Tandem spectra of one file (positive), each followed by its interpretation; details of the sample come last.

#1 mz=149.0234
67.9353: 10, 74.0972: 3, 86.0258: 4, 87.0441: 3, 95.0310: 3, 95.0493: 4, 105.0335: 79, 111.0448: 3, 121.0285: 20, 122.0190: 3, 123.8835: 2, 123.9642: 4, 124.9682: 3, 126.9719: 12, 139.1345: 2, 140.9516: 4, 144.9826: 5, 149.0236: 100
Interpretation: Tentative composition C8H5O3+. May be an in-source fragment. (p = 0.64). Retention 6.7 min.
Peak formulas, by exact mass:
105.0335 = C7H5O+ loss of CO2
121.0285 = C7H5O2+ loss of CO
149.0236 = C8H5O3+ (precursor)

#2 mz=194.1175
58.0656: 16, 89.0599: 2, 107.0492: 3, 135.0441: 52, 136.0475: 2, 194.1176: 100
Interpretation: Tentatively (4-carboxyphenyl)methyl-trimethylazanium, C[N+](C)(C)Cc1ccc(C(=O)O)cc1 (C11H16NO2, [M]+). (p = 0.58). Retention 6.8 min.
Structure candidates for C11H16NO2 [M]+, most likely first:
(4-carboxyphenyl)methyl-trimethylazanium, C[N+](C)(C)Cc1ccc(C(=O)O)cc1, p=58%
(3-carboxyphenyl)methyl-trimethylazanium, C[N+](C)(C)Cc1cccc(C(=O)O)c1, p=6%
none of these, p=36%
Peak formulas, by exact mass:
58.0656 = C3H8N+
107.0492 = C7H7O+ loss of C4H9NO
135.0441 = C8H7O2+ loss of C3H9N
194.1176 = C11H16NO2+ (precursor)

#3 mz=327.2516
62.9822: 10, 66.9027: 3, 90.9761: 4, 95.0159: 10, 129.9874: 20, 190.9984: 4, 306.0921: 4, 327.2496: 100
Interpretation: Tentative composition C17H36NaO4+. Another ion of the same compound would help confirm this. Retention 6.8 min.

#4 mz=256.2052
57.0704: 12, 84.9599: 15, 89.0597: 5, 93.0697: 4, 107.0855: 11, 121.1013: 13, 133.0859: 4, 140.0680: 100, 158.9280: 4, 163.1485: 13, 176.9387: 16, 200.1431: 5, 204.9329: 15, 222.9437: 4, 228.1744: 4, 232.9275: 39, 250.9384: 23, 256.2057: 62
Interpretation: Not annotated. Retention 6.9 min.

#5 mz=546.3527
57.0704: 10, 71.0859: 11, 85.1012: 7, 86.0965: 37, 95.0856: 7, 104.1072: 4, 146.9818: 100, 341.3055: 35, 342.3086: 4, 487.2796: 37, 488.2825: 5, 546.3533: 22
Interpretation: Likely formula C26H54NO7P ([M+Na]+, ion C26H54NNaO7P+). (p = 1.00). Retention 6.8 min.
Peak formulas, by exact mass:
57.0704 = C4H9+
71.0859 = C5H11+
85.1012 = C6H13+
86.0965 = C5H12N+
95.0856 = C7H11+
104.1072 = C5H14NO+
146.9818 = C2H5NaO4P+
341.3055 = C21H41O3+
487.2796 = C23H45NaO7P+ loss of C3H9N
546.3533 = C26H54NNaO7P+ (precursor)

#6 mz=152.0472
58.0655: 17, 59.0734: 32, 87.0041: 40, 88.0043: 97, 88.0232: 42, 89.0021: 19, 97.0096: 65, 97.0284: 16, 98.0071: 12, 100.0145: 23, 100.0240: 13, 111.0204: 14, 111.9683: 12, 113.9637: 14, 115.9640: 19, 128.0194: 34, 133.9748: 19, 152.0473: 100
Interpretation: Unknown. Retention 6.8 min.

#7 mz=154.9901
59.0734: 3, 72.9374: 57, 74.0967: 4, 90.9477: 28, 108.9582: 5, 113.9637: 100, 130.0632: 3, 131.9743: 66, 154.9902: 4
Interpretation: Reads as inorganic or metal-containing ion. (p = 0.80). Retention 6.9 min.

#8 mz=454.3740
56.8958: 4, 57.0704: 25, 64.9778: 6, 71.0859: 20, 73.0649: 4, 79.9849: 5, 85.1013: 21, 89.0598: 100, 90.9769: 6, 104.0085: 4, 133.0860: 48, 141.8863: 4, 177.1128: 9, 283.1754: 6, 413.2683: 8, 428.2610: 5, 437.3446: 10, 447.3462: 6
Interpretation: [M+NH4]+ of C23H48O7; a weak lead is CCCCCCCCCCCOCCOCCOCCOCCOCCOCCO or something close to it. (p = 0.66). Retention 6.7 min.
Structure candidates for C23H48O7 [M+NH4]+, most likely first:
CCCCCCCCCCCOCCOCCOCCOCCOCCOCCO, p=66%
none of these, p=34%
Peak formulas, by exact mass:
57.0704 = C4H9+
71.0859 = C5H11+
85.1013 = C6H13+
89.0598 = C4H9O2+
133.0860 = C6H13O3+
177.1128 = C8H17O4+
283.1754 = C12H27O7+

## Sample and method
Sample metadata: blank or medium control
